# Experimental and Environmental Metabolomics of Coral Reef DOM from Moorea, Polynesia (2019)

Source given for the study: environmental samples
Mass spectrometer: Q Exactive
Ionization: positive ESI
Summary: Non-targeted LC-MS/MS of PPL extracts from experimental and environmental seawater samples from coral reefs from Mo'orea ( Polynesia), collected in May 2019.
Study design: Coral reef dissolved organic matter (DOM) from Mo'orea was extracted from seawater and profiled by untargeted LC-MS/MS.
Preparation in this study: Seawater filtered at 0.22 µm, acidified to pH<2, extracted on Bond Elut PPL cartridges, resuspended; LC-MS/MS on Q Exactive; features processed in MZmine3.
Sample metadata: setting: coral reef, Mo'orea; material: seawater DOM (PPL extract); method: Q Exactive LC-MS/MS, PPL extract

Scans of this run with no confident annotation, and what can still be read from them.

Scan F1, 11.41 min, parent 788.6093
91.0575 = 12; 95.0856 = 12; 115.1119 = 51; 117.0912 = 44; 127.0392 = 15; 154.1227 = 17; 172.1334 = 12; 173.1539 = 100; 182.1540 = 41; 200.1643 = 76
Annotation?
Tentative composition C40H86NO13+. A better scan would help confirm this.
Peaks: 95.0856 C7H11+; 115.1119 C7H15O+; 117.0912 C6H13O2+; 127.0392 C6H7O3+; 154.1227 C9H16NO+; 172.1334 C9H18NO2+; 173.1539 C10H21O2+; 182.1540 C11H20NO+; 200.1643 C11H22NO2+

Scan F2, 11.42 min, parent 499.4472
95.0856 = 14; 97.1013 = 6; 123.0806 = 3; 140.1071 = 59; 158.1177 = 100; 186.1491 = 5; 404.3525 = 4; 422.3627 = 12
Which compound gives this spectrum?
Tentative composition C29H59N2O4+.
Peaks: 95.0856 C7H11+; 97.1013 C7H13+; 140.1071 C8H14NO+; 158.1177 C8H16NO2+; 186.1491 C10H20NO2+; 404.3525 C26H46NO2+; 422.3627 C26H48NO3+

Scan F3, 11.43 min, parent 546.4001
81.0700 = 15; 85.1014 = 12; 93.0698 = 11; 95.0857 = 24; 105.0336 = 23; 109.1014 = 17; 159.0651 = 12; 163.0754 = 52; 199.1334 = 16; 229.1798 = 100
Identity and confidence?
Tentative composition C29H56NO8+.
Peaks: 81.0700 C6H9+; 85.1014 C6H13+; 93.0698 C7H9+; 95.0857 C7H11+; 105.0336 C7H5O+; 109.1014 C8H13+; 159.0651 C7H11O4+; 163.0754 C10H11O2+; 199.1334 C11H19O3+; 229.1798 C13H25O3+

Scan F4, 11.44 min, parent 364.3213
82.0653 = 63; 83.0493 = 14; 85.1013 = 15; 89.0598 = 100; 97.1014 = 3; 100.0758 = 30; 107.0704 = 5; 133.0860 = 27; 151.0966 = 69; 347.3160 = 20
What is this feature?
Composition C23H42NO2+; not identified further. A better scan would help confirm this.
Peaks: 82.0653 C5H8N+; 83.0493 C5H7O+; 85.1013 C6H13+; 100.0758 C5H10NO+

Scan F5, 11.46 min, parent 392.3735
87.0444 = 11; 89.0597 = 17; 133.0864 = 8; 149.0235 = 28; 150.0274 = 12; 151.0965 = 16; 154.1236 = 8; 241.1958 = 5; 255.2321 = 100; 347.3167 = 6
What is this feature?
Composition C22H50NO4+; not identified further. A better scan would help confirm this. Some main peaks are unassigned, so the spectrum may be mixed.

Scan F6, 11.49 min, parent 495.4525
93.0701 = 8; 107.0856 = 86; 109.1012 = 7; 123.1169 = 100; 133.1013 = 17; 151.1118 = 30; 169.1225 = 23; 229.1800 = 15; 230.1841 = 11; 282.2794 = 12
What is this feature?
Tentative composition C30H59N2O3+. Another ion of the same compound would help confirm this.
Peaks: 93.0701 C7H9+; 107.0856 C8H11+; 109.1012 C8H13+; 123.1169 C9H15+; 133.1013 C10H13+; 151.1118 C10H15O+; 169.1225 C10H17O2+; 229.1800 C13H25O3+; 282.2794 C18H36NO+

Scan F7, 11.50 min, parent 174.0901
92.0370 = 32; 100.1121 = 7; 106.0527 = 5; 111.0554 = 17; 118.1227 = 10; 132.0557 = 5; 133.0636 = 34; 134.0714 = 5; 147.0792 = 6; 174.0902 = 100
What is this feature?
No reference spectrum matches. Formula: undetermined. Losses from the precursor: HCN to 147.0792. Low-mass fragments fit 134.0714 C7H8N3+, 132.0557 C7H6N3+, 100.1121 C6H14N+.

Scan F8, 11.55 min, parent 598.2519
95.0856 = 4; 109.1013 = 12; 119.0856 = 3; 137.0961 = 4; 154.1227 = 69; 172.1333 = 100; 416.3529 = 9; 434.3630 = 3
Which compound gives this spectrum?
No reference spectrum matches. Formula: undetermined. Low-mass fragments fit 172.1333 C9H18NO2+, 154.1227 C9H16NO+, 109.1013 C8H13+.

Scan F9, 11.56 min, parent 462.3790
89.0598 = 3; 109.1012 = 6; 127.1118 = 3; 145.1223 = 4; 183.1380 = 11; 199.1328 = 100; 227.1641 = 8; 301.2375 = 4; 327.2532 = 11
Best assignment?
Tentative composition C25H52NO6+.
Peaks: 109.1012 C8H13+; 183.1380 C11H19O2+; 199.1328 C11H19O3+; 227.1641 C13H23O3+; 301.2375 C17H33O4+

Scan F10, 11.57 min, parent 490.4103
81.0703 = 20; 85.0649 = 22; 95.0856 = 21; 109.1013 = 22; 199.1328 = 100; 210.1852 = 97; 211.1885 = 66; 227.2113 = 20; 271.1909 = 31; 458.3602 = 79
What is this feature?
Tentative composition C27H56NO6+. Another ion of the same compound would help confirm this.
Peaks: 81.0703 C6H9+; 85.0649 C5H9O+; 95.0856 C7H11+; 109.1013 C8H13+; 199.1328 C11H19O3+; 210.1852 C13H24NO+

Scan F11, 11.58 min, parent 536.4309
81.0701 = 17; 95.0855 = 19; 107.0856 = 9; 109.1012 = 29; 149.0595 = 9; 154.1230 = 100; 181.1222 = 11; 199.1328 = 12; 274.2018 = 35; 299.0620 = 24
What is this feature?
C32H58NO5+; most likely C32H57NO5 as [M+H]+. No structure assigned.
Peaks: 81.0701 C6H9+; 95.0855 C7H11+; 107.0856 C8H11+; 109.1012 C8H13+; 149.0595 C9H9O2+; 154.1230 C9H16NO+; 181.1222 C11H17O2+; 199.1328 C11H19O3+; 274.2018 C14H28NO4+

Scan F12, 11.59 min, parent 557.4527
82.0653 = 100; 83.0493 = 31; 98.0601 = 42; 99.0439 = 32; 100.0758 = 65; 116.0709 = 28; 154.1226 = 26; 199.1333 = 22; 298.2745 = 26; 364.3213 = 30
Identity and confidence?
Tentative composition C31H61N2O6+.
Peaks: 82.0653 C5H8N+; 83.0493 C5H7O+; 98.0601 C5H8NO+; 99.0439 C5H7O2+; 100.0758 C5H10NO+; 116.0709 C5H10NO2+; 154.1226 C9H16NO+; 199.1333 C11H19O3+; 298.2745 C18H36NO2+; 364.3213 C23H42NO2+

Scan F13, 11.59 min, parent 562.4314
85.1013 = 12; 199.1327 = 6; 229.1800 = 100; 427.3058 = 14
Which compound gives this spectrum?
C30H60NO8+; most likely C30H56O8 as [M+NH4]+. No structure assigned.
Peaks: 85.1013 C6H13+; 199.1327 C11H19O3+; 229.1800 C13H25O3+

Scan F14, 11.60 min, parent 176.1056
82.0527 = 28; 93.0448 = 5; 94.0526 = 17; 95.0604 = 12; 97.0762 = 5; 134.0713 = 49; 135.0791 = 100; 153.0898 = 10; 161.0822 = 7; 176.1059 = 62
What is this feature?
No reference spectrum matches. Formula: undetermined. Low-mass fragments fit 161.0822 C8H9N4+, 134.0713 C7H8N3+.

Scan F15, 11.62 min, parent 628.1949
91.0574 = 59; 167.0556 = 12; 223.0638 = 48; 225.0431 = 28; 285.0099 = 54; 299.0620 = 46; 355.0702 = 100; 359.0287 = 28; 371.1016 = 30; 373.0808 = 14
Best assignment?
Reads as siloxane background ion.

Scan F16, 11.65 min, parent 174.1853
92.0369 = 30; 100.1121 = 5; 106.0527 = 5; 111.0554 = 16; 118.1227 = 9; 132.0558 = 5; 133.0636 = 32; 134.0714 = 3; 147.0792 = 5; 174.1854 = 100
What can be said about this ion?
Composition C10H24NO+; not identified further.

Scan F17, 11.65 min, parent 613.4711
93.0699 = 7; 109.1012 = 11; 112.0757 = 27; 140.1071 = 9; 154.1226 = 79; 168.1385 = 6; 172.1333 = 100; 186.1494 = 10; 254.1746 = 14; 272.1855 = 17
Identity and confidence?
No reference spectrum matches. Formula candidates: C34H66N2O5P+ (94% of fragment height). Low-mass fragments fit 172.1333 C9H18NO2+, 168.1385 C10H18NO+, 154.1226 C9H16NO+, 140.1071 C8H14NO+, 112.0757 C6H10NO+, 109.1012 C8H13+, 93.0699 C7H9+.

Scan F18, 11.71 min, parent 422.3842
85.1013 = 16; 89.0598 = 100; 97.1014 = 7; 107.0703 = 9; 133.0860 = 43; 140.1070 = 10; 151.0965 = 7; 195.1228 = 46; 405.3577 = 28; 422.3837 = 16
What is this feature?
Tentatively 2-[2-[2-(2-pentadecoxyethoxy)ethoxy]ethoxy]ethanol, CCCCCCCCCCCCCCCOCCOCCOCCOCCO or a related isomer (C23H48O5, [M+NH4]+).
Candidates for C23H48O5 [M+NH4]+, with the chance of each: 0.56 2-[2-[2-(2-pentadecoxyethoxy)ethoxy]ethoxy]ethanol, CCCCCCCCCCCCCCCOCCOCCOCCOCCO; 0.44 none of these
Peaks: 85.1013 C6H13+; 97.1014 C7H13+; 107.0703 C4H11O3+; 151.0965 C6H15O4+; 195.1228 C8H19O5+; 405.3577 C23H49O5+; 422.3837 C23H52NO5+ (precursor)

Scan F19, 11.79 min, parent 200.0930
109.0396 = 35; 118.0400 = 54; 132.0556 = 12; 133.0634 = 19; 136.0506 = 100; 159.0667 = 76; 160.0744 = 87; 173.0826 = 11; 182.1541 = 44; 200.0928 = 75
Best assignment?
Composition C10H10N5+; not identified further.
Peaks: 118.0400 C6H4N3+; 132.0556 C7H6N3+; 133.0634 C7H7N3+•; 159.0667 C8H7N4+; 160.0744 C8H8N4+•; 173.0826 C9H9N4+; 200.0928 C10H10N5+ (precursor)

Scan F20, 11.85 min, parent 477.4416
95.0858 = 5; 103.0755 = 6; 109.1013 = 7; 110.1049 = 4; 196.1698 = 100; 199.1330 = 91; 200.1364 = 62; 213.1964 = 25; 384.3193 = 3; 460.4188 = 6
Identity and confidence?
Composition C30H57N2O2+; not identified further. A better scan would help confirm this. Some main peaks are unassigned, so the spectrum may be mixed.

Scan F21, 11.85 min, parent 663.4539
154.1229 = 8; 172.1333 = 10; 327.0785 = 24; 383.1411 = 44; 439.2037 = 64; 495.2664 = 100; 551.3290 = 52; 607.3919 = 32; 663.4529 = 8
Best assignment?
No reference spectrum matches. Formula candidates: C32H63N4O10+ (100% of fragment height). Losses from the precursor: C4H8 to 607.3919. Low-mass fragments fit 172.1333 C9H18NO2+, 154.1229 C9H16NO+.

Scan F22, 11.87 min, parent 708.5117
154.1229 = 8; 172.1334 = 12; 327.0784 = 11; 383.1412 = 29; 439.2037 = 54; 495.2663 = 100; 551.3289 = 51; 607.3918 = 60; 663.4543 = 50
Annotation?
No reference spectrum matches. Formula candidates: C44H71NO4P+ (100% of fragment height). Losses from the precursor: C2H7N to 663.4543. Low-mass fragments fit 172.1334 C9H18NO2+, 154.1229 C9H16NO+.

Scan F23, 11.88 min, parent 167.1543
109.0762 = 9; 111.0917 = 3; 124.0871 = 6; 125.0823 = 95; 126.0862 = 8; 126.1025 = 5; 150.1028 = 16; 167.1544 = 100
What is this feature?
Tentative composition C10H19N2+. The call may need more than this one scan.

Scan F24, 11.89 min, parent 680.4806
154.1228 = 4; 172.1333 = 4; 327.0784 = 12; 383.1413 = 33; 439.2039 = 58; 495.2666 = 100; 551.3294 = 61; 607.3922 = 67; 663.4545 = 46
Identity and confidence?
[M+NH4]+ of C42H63O4P, probably Tris(2,4-di-tert-butylphenyl)phosphate, CC(C)(C)c1ccc(OP(=O)(Oc2ccc(C(C)(C)C)cc2C(C)(C)C)Oc2ccc(C(C)(C)C)cc2C(C)(C)C)c(C(C)(C)C)c1.
Candidates for C42H63O4P [M+NH4]+, with the chance of each: 0.84 Tris(2,4-di-tert-butylphenyl)phosphate, CC(C)(C)c1ccc(OP(=O)(Oc2ccc(C(C)(C)C)cc2C(C)(C)C)Oc2ccc(C(C)(C)C)cc2C(C)(C)C)c(C(C)(C)C)c1; 0.16 none of these
Peaks: 327.0784 C18H16O4P+; 383.1413 C22H24O4P+; 439.2039 C26H32O4P+; 495.2666 C30H40O4P+; 551.3294 C34H48O4P+; 607.3922 C38H56O4P+; 663.4545 C42H64O4P+

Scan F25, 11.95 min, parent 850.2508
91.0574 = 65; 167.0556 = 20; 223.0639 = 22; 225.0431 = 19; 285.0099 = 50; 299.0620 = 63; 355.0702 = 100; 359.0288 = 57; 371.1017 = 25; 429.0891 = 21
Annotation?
Reads as siloxane background ion.

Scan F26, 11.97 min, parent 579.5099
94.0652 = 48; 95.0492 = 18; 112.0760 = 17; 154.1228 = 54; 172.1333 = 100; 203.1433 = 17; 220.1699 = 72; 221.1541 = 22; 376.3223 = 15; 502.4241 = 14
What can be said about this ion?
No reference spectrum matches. Formula candidates: C35H67N2O4+ (96% of fragment height). Assuming C35H67N2O4+: fragment formulas: 376.3223 C24H42NO2+, 221.1541 C14H21O2+, 220.1699 C14H22NO+, 203.1433 C14H19O+, 172.1333 C9H18NO2+, 154.1228 C9H16NO+, 112.0760 C6H10NO+, 95.0492 C6H7O+, 94.0652 C6H8N+.

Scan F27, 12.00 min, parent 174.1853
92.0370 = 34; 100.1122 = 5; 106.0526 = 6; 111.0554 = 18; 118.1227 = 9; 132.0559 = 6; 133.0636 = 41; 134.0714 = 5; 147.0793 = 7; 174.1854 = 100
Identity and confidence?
Composition C10H24NO+; not identified further.

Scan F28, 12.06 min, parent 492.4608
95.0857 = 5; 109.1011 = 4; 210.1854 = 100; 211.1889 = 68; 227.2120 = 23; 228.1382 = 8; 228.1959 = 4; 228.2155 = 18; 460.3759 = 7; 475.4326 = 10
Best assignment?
Tentative composition C31H59N2O2+. The selected precursor is its M+1 isotope peak.

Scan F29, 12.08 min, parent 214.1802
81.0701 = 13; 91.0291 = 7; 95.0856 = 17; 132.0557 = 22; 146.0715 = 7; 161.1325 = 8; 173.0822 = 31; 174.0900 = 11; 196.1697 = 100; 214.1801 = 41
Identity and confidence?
C12H24NO2+; most likely C12H23NO2 as [M+H]+. No structure assigned.
Candidates for C12H23NO2 [M+H]+, with the chance of each: 0.10 12-aminododec-5-enoic acid, NCCCCCCC=CCCCC(=O)O; 0.90 none of these
Peaks: 81.0701 C6H9+; 95.0856 C7H11+; 161.1325 C12H17+; 196.1697 C12H22NO+; 214.1801 C12H24NO2+ (precursor)

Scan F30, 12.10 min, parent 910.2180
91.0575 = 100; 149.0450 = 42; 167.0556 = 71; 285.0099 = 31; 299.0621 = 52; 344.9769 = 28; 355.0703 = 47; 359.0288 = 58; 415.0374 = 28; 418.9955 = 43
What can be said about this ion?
Reads as siloxane background ion.

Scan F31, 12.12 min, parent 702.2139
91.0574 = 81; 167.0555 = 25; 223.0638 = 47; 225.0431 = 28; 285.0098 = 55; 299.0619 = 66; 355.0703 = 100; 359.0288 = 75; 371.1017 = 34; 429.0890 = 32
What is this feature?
Reads as siloxane background ion.

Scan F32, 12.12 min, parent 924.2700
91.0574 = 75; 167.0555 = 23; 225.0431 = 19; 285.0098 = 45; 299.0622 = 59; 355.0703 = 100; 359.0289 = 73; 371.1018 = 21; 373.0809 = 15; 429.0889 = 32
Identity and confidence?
Reads as siloxane background ion.

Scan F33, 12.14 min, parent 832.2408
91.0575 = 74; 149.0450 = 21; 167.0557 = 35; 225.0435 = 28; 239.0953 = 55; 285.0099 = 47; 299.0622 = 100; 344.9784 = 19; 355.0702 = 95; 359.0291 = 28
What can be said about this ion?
Reads as siloxane background ion.

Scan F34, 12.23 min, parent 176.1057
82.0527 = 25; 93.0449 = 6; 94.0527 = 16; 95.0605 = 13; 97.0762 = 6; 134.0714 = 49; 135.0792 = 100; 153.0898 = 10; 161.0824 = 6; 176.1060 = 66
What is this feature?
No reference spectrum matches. Formula: undetermined. Low-mass fragments fit 161.0824 C8H9N4+, 134.0714 C7H8N3+.
